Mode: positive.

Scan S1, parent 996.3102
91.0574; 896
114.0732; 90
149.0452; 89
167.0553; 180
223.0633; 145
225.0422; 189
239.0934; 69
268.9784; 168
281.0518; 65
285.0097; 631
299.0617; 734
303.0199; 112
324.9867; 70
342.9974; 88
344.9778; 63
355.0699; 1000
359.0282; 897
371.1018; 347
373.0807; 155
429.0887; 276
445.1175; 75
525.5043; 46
Reads as siloxane background ion. Estimated probability 0.95. Observed at 11.9 min.

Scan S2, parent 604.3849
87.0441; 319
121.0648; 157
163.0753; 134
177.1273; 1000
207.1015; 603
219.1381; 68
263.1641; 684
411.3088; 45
Likely Cc1cc(CCC(=O)OCCOCCOCCOC(=O)CCc2cc(C)c(O)c(C(C)(C)C)c2)cc(C(C)(C)C)c1O (C34H50O8, [M+NH4]+). Estimated probability 0.84. Observed at 11.9 min.
Annotated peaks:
- 263.1641 C16H23O3+
- 219.1381 C14H19O2+
- 207.1015 C12H15O3+
- 177.1273 C12H17O+
- 163.0753 C10H11O2+
- 121.0648 C8H9O+
- 87.0441 C4H7O2+
Structure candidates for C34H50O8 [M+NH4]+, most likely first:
- Cc1cc(CCC(=O)OCCOCCOCCOC(=O)CCc2cc(C)c(O)c(C(C)(C)C)c2)cc(C(C)(C)C)c1O (0.84)
- other (0.16)

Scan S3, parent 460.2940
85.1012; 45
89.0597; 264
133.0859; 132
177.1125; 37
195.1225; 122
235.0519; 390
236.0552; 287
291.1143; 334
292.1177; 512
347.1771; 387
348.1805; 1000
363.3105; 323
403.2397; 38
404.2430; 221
Composition C20H46NO8S+; not identified further. A better scan would help confirm this. Observed at 11.9 min.

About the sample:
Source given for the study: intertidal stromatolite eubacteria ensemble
MS platform: Q Exactive
Preparation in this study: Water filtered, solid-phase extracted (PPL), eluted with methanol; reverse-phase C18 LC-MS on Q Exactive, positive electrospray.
Material: pool water (dissolved organic matter)
Setting: stromatolite barrage pool
Site: S5
Method: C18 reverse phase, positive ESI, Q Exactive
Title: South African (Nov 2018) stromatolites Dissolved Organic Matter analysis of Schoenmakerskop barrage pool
